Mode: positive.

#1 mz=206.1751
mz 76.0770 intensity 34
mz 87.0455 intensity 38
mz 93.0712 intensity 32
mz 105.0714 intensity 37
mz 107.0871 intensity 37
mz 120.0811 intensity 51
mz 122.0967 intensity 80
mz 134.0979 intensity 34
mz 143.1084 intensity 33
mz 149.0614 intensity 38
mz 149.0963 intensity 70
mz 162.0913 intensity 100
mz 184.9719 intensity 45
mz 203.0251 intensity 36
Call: Ion formula probably C10H24NO3+. A better scan would help confirm this. Some main peaks are unassigned, so the spectrum may be mixed. Eluted at 50 s.

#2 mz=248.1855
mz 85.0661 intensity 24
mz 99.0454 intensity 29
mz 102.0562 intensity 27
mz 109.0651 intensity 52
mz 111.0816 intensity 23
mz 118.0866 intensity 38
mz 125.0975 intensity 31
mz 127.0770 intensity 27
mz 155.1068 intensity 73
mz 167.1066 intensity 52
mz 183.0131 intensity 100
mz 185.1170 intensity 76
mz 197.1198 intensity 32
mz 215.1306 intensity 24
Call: Ion formula probably C12H26NO4+. A better scan would help confirm this. Eluted at 51 s.

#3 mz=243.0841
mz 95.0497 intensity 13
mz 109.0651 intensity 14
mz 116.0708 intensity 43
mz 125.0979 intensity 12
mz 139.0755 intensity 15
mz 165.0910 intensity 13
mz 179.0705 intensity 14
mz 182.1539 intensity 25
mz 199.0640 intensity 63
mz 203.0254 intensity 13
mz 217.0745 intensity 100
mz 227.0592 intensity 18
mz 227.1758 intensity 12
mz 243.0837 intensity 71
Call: Unassigned. Eluted at 51 s.

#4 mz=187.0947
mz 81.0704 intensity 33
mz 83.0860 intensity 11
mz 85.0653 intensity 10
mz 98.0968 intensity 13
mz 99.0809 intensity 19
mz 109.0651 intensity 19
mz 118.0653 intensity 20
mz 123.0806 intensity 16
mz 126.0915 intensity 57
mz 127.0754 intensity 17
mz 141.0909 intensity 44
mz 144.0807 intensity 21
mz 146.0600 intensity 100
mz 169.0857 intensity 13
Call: Precursor loses H2O to 169.0857. By mass alone: 118.0653 C8H8N+. Eluted at 53 s.

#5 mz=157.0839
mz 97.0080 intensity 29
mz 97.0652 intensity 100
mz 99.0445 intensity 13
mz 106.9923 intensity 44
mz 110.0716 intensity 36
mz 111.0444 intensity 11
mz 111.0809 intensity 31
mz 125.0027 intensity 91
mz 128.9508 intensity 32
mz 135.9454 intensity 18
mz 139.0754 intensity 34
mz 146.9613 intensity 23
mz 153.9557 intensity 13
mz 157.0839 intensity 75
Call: Ion formula probably C6H14NaO3+. The call may need more than this one scan. Eluted at 53 s.

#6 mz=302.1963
mz 86.0970 intensity 15 (C5H12N+)
mz 102.0917 intensity 100 (C5H12NO+)
mz 123.0442 intensity 29 (C7H7O2+)
mz 123.1170 intensity 24 (C9H15+)
mz 137.0596 intensity 9 (C8H9O2+)
mz 139.0390 intensity 16 (C7H7O3+)
mz 147.0440 intensity 16 (C9H7O2+)
mz 151.0389 intensity 77 (C8H7O3+)
mz 163.0412 intensity 7
mz 165.0546 intensity 10 (C9H9O3+)
mz 181.0495 intensity 11
mz 193.0497 intensity 6
mz 285.0797 intensity 6
mz 302.1957 intensity 73 (C15H28NO5+ (precursor))
Call: Tentatively CC1(C)CC(OC(=O)CCC(=O)O)CC(C)(C)N1CCO (C15H27NO5, [M+H]+). Estimated probability 0.69. Eluted at 54 s.
Chance of each structure for C15H27NO5 [M+H]+: CC1(C)CC(OC(=O)CCC(=O)O)CC(C)(C)N1CCO (0.69); not listed (0.31)

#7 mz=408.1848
mz 151.0389 intensity 4
mz 167.0702 intensity 100 (C9H11O3+)
mz 168.0735 intensity 11
mz 188.0731 intensity 4
mz 193.0889 intensity 5
mz 211.0962 intensity 16 (C11H15O4+)
mz 212.0998 intensity 3
mz 229.1067 intensity 11 (C11H17O5+)
mz 245.1136 intensity 5
mz 303.0865 intensity 5
Call: Tentatively COc1cc(CC(O)CO)cc(OC)c1OC1OC(CO)C(O)C(O)C1O or a related isomer (C17H26O10, [M+NH4]+). Estimated probability 0.53. Eluted at 54 s.
Chance of each structure for C17H26O10 [M+NH4]+: COc1cc(CC(O)CO)cc(OC)c1OC1OC(CO)C(O)C(O)C1O (0.53); Todatriol glucoside, COc1cc(CC(O)COC2OC(CO)C(O)C(O)C2O)cc(O)c1OC (0.10); COc1cc(CC(O)COC2OC(CO)C(O)C(O)C2O)cc(OC)c1O (0.06); not listed (0.31)

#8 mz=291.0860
mz 84.0450 intensity 8
mz 95.0505 intensity 8
mz 123.0442 intensity 59 (C7H7O2+)
mz 131.0832 intensity 7
mz 136.0757 intensity 18
mz 139.0390 intensity 100 (C7H7O3+)
mz 140.0441 intensity 8
mz 147.0459 intensity 21
mz 159.0784 intensity 7
mz 165.0546 intensity 27 (C9H9O3+)
mz 182.0840 intensity 15
mz 207.0647 intensity 10 (C11H11O4+)
mz 247.1080 intensity 12
mz 291.0868 intensity 10 (C15H15O6+ (precursor))
Call: Tentatively epicatechin, Oc1cc(O)c2c(c1)OC(c1ccc(O)c(O)c1)C(O)C2 (C15H14O6, [M+H]+). A better scan would help confirm this. Estimated probability 0.57. Eluted at 55 s.
Chance of each structure for C15H14O6 [M+H]+: epicatechin, Oc1cc(O)c2c(c1)OC(c1ccc(O)c(O)c1)C(O)C2 (0.57); Oc1cc(O)c(CC2OC2c2ccc(O)c(O)c2)c(O)c1 (0.03); 2-(2,3-dihydroxyphenyl)-3,4-dihydro-2H-chromene-3,5,7-triol, Oc1cc(O)c2c(c1)OC(c1cccc(O)c1O)C(O)C2 (0.03); not listed (0.37)

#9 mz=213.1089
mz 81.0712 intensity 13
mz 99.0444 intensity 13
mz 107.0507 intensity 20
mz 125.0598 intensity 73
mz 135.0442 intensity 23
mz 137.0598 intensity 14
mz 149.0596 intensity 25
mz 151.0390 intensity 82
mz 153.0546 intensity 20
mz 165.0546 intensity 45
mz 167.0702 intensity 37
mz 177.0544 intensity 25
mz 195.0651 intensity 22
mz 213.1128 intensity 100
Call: No annotation. Eluted at 56 s.

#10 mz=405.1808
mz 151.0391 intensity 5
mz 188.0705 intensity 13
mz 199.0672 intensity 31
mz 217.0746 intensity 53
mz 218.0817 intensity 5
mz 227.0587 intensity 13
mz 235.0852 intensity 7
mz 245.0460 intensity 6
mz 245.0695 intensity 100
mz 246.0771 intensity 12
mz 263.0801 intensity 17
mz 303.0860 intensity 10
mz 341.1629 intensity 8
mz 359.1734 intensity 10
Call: Formula candidates: C16H29N4O6S+ (score 0.10, explains 93%). Eluted at 59 s.

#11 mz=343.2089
mz 110.0728 intensity 5
mz 114.0917 intensity 11
mz 125.0962 intensity 9
mz 143.1064 intensity 6 (C8H15O2+)
mz 181.0495 intensity 15
mz 183.0992 intensity 100 (C8H16NaO3+)
mz 184.1026 intensity 11
mz 185.0118 intensity 5
mz 203.0225 intensity 25
mz 203.0889 intensity 5 (C7H16NaO5+)
mz 215.0366 intensity 5
mz 221.0363 intensity 11
mz 312.1921 intensity 4
mz 327.1149 intensity 11
Call: Ion formula probably C16H32NaO6+. Estimated probability 0.85. Eluted at 59 s.

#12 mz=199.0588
mz 95.0496 intensity 39 (C6H7O+)
mz 99.0444 intensity 8 (C5H7O2+)
mz 123.0442 intensity 21 (C7H7O2+)
mz 135.0805 intensity 9
mz 139.0754 intensity 8
mz 140.0468 intensity 100 (C7H8O3+•)
mz 141.0523 intensity 9
mz 141.0909 intensity 9
mz 153.0910 intensity 9
mz 155.0703 intensity 26 (C8H11O3+)
mz 164.0726 intensity 14
mz 171.0854 intensity 33
mz 180.0904 intensity 8
mz 181.0857 intensity 14
Call: Tentatively Syringic acid, COc1cc(C(=O)O)cc(OC)c1O or a related isomer (C9H10O5, [M+H]+). Likely class: Benzene and substituted derivatives. Estimated probability 0.53. Eluted at 60 s.
Chance of each structure for C9H10O5 [M+H]+: Syringic acid, COc1cc(C(=O)O)cc(OC)c1O (0.23); 3-Hydroxy-4,5-dimethoxybenzoic acid, COc1cc(C(=O)O)cc(O)c1OC (0.16); not listed (0.61)

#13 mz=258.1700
mz 84.0450 intensity 30 (C4H6NO+)
mz 86.0970 intensity 100 (C5H12N+)
mz 107.0859 intensity 5 (C8H11+)
mz 125.0962 intensity 12
mz 130.0500 intensity 18 (C5H8NO3+)
mz 132.1020 intensity 77 (C6H14NO2+)
mz 143.1067 intensity 18 (C8H15O2+)
mz 162.0799 intensity 9
mz 170.1176 intensity 5 (C9H16NO2+)
mz 171.0854 intensity 52
mz 180.0906 intensity 31
mz 198.1124 intensity 22 (C10H16NO3+)
mz 243.0311 intensity 5
mz 244.1178 intensity 17
Call: Ion formula probably C13H24NO4+. The call may need more than this one scan. Estimated probability 0.64. Eluted at 60 s.

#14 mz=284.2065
mz 89.0602 intensity 60 (C4H9O2+)
mz 110.0719 intensity 10
mz 116.0721 intensity 9
mz 133.0859 intensity 48 (C6H13O3+)
mz 171.0856 intensity 17
mz 173.0946 intensity 9
mz 177.1145 intensity 9
mz 180.0931 intensity 9
mz 199.0643 intensity 13
mz 206.0698 intensity 26
mz 217.0746 intensity 20
mz 239.1487 intensity 100 (C10H23O6+)
mz 240.1522 intensity 14
mz 245.0694 intensity 17
Call: Ion C12H30NO6+, likely [M+NH4]+ of C12H26O6; structure open. A better scan would help confirm this. Estimated probability 0.86. Eluted at 61 s.
Chance of each structure for C12H26O6 [M+NH4]+: 3,6,9,12,15-Pentaoxaheptadecan-1-ol, CCOCCOCCOCCOCCOCCO (0.49); not listed (0.51)

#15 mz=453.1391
mz 85.0297 intensity 3
mz 123.0443 intensity 48 (C7H7O2+)
mz 124.0491 intensity 4
mz 139.0390 intensity 100 (C7H7O3+)
mz 140.0425 intensity 8
mz 140.0701 intensity 5
mz 147.0441 intensity 11 (C9H7O2+)
mz 151.0412 intensity 4
mz 165.0546 intensity 23 (C9H9O3+)
mz 188.0706 intensity 5
mz 207.0650 intensity 7 (C11H11O4+)
mz 273.0809 intensity 3
mz 291.0861 intensity 29 (C15H15O6+)
mz 292.0904 intensity 6
Call: Tentatively Catechin 7-O-glucopyranoside, OCC1OC(Oc2cc(O)c3c(c2)OC(c2ccc(O)c(O)c2)C(O)C3)C(O)C(O)C1O or a related isomer (C21H24O11, [M+H]+). Likely class: Flavonoids. Estimated probability 0.50. Eluted at 62 s.
Chance of each structure for C21H24O11 [M+H]+: Catechin 7-O-glucopyranoside, OCC1OC(Oc2cc(O)c3c(c2)OC(c2ccc(O)c(O)c2)C(O)C3)C(O)C(O)C1O (0.50); Catechin-5-O-glucoside, OCC1OC(Oc2cc(O)cc3c2CC(O)C(c2ccc(O)c(O)c2)O3)C(O)C(O)C1O (0.17); Catechin 4'-O-glucopyranoside, OCC1OC(Oc2ccc(C3Oc4cc(O)cc(O)c4CC3O)cc2O)C(O)C(O)C1O (0.07); Catechin 3'-glucoside, OCC1OC(Oc2cc(C3Oc4cc(O)cc(O)c4CC3O)ccc2O)C(O)C(O)C1O (0.05); not listed (0.21)

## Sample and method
Species: Homo sapiens
MS platform: Q Exactive
Run details: material: skin swab
Dataset: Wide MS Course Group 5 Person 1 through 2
